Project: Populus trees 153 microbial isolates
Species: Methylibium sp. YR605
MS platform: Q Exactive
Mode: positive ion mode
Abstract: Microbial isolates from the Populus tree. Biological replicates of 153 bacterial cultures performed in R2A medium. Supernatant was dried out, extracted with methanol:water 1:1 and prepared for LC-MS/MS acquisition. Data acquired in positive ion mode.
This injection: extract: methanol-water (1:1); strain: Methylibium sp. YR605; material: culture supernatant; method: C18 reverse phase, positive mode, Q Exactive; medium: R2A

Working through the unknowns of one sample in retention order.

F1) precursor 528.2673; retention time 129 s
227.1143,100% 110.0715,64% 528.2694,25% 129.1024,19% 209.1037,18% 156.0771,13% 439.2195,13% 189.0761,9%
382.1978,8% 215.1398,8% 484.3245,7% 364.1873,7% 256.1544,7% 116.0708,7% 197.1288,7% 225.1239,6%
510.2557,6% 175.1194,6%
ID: Ranked ion formulas (unconfirmed): C23H38N5O9+ 0.33. Low-mass fragments fit 156.0771 C6H10N3O2+, 116.0708 C5H10NO2+, 110.0715 C5H8N3+.

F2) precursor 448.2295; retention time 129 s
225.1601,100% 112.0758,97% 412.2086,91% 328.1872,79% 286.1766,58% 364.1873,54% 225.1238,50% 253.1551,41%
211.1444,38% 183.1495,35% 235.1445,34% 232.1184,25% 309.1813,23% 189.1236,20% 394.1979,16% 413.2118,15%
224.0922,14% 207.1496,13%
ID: C19H34N3O9+; most likely C19H33N3O9 as [M+H]+. No structure assigned. Confidence 0.81.
Fragment ions: 412.2086 C19H30N3O7+ (loss of 2 H2O); 394.1979 C19H28N3O6+ (loss of 3 H2O); 364.1873 C18H26N3O5+ (loss of CH8O4); 328.1872 C15H26N3O5+; 309.1813 C16H25N2O4+; 286.1766 C13H24N3O4+; 253.1551 C13H21N2O3+; 235.1445 C13H19N2O2+; 232.1184 C10H18NO5+; 225.1601 C12H21N2O2+; 225.1238 C11H17N2O3+; 224.0922 C11H14NO4+; 211.1444 C11H19N2O2+; 207.1496 C12H19N2O+; 189.1236 C8H17N2O3+; 183.1495 C10H19N2O+; 112.0758 C6H10NO+

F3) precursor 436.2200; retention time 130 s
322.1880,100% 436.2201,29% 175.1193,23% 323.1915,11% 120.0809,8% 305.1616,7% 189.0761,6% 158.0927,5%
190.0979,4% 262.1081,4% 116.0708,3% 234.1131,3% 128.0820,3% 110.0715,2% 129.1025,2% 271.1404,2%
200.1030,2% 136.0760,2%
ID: Ion formula probably C20H30N5O6+. Confidence 0.77.
Fragment ions: 436.2201 C20H30N5O6+ precursor; 322.1880 C15H24N5O3+; 305.1616 C15H21N4O3+; 190.0979 C10H12N3O+; 189.0761 C8H13O5+; 175.1193 C6H15N4O2+; 158.0927 C6H12N3O2+

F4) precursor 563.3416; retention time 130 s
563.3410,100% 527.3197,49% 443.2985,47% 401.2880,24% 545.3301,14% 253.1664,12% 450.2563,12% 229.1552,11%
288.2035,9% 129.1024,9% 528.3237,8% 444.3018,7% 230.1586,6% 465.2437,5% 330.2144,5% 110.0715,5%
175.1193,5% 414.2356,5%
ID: C24H47N6O9+; most likely C24H46N6O9 as [M+H]+. No structure assigned. Confidence 0.87.
Fragment ions: 563.3410 C24H47N6O9+ precursor; 545.3301 C24H45N6O8+ (loss of H2O); 527.3197 C24H43N6O7+ (loss of 2 H2O); 465.2437 C18H35N5O9+•; 450.2563 C18H36N5O8+; 414.2356 C18H32N5O6+; 401.2880 C18H37N6O4+; 330.2144 C14H28N5O4+; 288.2035 C12H26N5O3+; 253.1664 C12H21N4O2+; 229.1552 C11H21N2O3+; 175.1193 C6H15N4O2+; 110.0715 C5H8N3+

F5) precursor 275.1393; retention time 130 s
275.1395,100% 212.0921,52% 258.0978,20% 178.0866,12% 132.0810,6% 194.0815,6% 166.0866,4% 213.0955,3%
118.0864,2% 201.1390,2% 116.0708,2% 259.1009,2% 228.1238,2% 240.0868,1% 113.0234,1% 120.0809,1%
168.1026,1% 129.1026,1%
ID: Ion formula probably C15H19N2O3+. This scan alone may not settle the call.

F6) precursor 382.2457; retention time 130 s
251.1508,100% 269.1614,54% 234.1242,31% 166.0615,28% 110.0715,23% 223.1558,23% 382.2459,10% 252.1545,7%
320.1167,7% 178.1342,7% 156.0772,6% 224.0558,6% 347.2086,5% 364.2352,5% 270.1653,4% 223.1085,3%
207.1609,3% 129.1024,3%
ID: Tentatively CCC(C)C(N)C(=O)NC(Cc1cnc[nH]1)C(=O)NC(CC(C)C)C(=O)O or a related isomer (C18H31N5O4, [M+H]+). Confidence 0.52.
Fragment ions: 382.2459 C18H32N5O4+ precursor; 364.2352 C18H30N5O3+ (loss of H2O); 347.2086 C18H27N4O3+ (loss of H2O + NH3); 269.1614 C12H21N4O3+; 251.1508 C12H19N4O2+; 234.1242 C12H16N3O2+; 223.1558 C11H19N4O+; 178.1342 C10H16N3+; 166.0615 C7H8N3O2+; 156.0772 C6H10N3O2+; 110.0715 C5H8N3+

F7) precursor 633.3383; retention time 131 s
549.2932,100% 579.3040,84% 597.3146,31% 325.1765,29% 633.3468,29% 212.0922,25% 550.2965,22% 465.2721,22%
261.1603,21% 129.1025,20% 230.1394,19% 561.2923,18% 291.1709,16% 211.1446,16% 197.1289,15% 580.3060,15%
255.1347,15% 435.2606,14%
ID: Not annotated.

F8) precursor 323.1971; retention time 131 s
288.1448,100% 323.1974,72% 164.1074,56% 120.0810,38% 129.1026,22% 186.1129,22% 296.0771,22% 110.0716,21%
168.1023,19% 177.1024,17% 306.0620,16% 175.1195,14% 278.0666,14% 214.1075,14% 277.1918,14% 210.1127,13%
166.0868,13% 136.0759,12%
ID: C17H27N2O4+; most likely C17H26N2O4 as [M+H]+. No structure assigned. This scan alone may not settle the call. Confidence 0.71.
Fragment ions: 323.1974 C17H27N2O4+ precursor; 277.1918 C16H25N2O2+ (loss of CH2O2); 214.1075 C10H16NO4+; 210.1127 C11H16NO3+; 186.1129 C9H16NO3+; 177.1024 C10H13N2O+; 168.1023 C9H14NO2+; 166.0868 C9H12NO2+; 164.1074 C10H14NO+; 136.0759 C8H10NO+

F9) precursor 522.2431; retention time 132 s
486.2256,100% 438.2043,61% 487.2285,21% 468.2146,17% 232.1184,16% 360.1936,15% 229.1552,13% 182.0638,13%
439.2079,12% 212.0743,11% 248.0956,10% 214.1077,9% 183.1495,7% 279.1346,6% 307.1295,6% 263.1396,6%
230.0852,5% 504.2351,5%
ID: C25H36N3O9+; most likely C25H35N3O9 as [M+H]+. No structure assigned. This scan alone may not settle the call. Confidence 0.73.
Fragment ions: 504.2351 C25H34N3O8+ (loss of H2O); 486.2256 C25H32N3O7+ (loss of 2 H2O); 468.2146 C25H30N3O6+ (loss of 3 H2O); 438.2043 C24H28N3O5+ (loss of CH8O4); 360.1936 C21H28O5+•; 307.1295 C15H19N2O5+; 279.1346 C14H19N2O4+; 263.1396 C14H19N2O3+; 232.1184 C10H18NO5+; 229.1552 C11H21N2O3+; 214.1077 C10H16NO4+; 183.1495 C10H19N2O+

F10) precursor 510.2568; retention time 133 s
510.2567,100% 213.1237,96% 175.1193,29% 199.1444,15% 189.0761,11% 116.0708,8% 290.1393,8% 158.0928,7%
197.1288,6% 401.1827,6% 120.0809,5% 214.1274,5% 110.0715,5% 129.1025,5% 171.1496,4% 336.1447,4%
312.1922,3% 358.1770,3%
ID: Ranked ion formulas (unconfirmed): C23H36N5O8+ 0.26. Low-mass fragments fit 158.0928 C6H12N3O2+, 116.0708 C5H10NO2+, 110.0715 C5H8N3+.

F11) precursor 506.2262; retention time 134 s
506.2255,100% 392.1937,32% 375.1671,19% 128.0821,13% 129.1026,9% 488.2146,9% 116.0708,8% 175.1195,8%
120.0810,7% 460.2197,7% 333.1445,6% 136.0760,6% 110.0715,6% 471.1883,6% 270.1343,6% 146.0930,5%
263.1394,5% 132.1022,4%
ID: Ion formula probably C23H32N5O8+. This scan alone may not settle the call. Confidence 0.71.
Fragment ions: 506.2255 C23H32N5O8+ precursor; 488.2146 C23H30N5O7+ (loss of H2O); 471.1883 C23H27N4O7+ (loss of H2O + NH3); 460.2197 C22H30N5O6+ (loss of CH2O2); 392.1937 C18H26N5O5+; 375.1671 C18H23N4O5+; 333.1445 C17H21N2O5+; 263.1394 C14H19N2O3+; 175.1195 C6H15N4O2+; 146.0930 C5H12N3O2+; 136.0760 C8H10NO+; 132.1022 C6H14NO2+; 128.0821 C5H10N3O+; 116.0708 C5H10NO2+; 110.0715 C5H8N3+

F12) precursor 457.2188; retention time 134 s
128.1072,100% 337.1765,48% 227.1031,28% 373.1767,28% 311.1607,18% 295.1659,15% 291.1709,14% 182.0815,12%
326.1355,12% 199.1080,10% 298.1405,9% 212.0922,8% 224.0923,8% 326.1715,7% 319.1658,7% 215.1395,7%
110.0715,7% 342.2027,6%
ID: C21H33N2O9+; most likely C21H32N2O9 as [M+H]+. No structure assigned. Confidence 0.80.
Fragment ions: 373.1767 C20H25N2O5+ (loss of CH8O4); 337.1765 C17H25N2O5+; 326.1355 C16H22O7+•; 319.1658 C17H23N2O4+; 311.1607 C15H23N2O5+; 295.1659 C15H23N2O4+; 291.1709 C16H23N2O3+; 227.1031 C10H15N2O4+; 224.0923 C11H14NO4+; 215.1395 C10H19N2O3+; 212.0922 C10H14NO4+; 199.1080 C9H15N2O3+; 182.0815 C9H12NO3+; 128.1072 C7H14NO+

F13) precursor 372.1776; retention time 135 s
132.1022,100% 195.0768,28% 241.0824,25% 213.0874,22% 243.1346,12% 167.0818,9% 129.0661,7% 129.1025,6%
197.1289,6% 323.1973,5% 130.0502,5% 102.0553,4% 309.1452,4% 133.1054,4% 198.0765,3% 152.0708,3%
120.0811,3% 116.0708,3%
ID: C16H26N3O7+; most likely C16H25N3O7 as [M+H]+. No structure assigned. Confidence 0.72.
Candidates, with the chance of each: Glu-Glu-Ile, CCC(C)C(NC(=O)C(CCC(=O)O)NC(=O)C(N)CCC(=O)O)C(=O)O as [M+H-H2O]+, p=0.05; Glu-Glu-Leu, CC(C)CC(NC(=O)C(CCC(=O)O)NC(=O)C(N)CCC(=O)O)C(=O)O as [M+H-H2O]+, p=0.04; CCC(C)C(NC(=O)C(CCC(=O)O)NC(=O)C1CCC(=O)N1)C(=O)O as [M+H]+ (in silico), p=0.04; not listed, p=0.87
Fragment ions: 243.1346 C11H19N2O4+; 241.0824 C10H13N2O5+; 213.0874 C9H13N2O4+; 197.1289 C10H17N2O2+; 195.0768 C9H11N2O3+; 167.0818 C8H11N2O2+; 132.1022 C6H14NO2+; 130.0502 C5H8NO3+; 129.0661 C5H9N2O2+

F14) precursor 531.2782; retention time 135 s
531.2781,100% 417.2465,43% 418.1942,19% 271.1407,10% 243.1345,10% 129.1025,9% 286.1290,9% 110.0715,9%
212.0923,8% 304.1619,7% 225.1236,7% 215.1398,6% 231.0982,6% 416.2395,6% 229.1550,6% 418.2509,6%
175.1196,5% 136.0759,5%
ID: Ion formula probably C25H40N4NaO7+. This ion alone may not settle the call. Confidence 0.59.
Fragment ions: 531.2781 C25H40N4NaO7+ precursor; 418.1942 C19H29N3NaO6+; 417.2465 C20H34N4NaO4+; 286.1290 C13H20NO6+; 271.1407 C11H19N4O4+; 243.1345 C11H19N2O4+; 231.0982 C9H15N2O5+; 229.1550 C11H21N2O3+; 225.1236 C11H17N2O3+; 215.1398 C10H19N2O3+; 212.0923 C10H14NO4+; 175.1196 C6H15N4O2+; 136.0759 C8H10NO+; 110.0715 C5H8N3+

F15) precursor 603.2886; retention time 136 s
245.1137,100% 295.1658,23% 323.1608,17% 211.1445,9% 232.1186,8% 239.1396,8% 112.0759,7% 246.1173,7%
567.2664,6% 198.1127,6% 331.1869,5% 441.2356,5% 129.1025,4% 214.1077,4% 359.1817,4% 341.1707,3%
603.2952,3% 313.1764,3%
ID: Ion formula probably C26H43N4O12+. Confidence 0.55.
Fragment ions: 567.2664 C26H39N4O10+ (loss of 2 H2O); 441.2356 C20H33N4O7+; 331.1869 C15H27N2O6+; 323.1608 C16H23N2O5+; 295.1658 C15H23N2O4+; 245.1137 C10H17N2O5+; 239.1396 C12H19N2O3+; 232.1186 C10H18NO5+; 214.1077 C10H16NO4+; 211.1445 C11H19N2O2+; 198.1127 C10H16NO3+; 112.0759 C6H10NO+
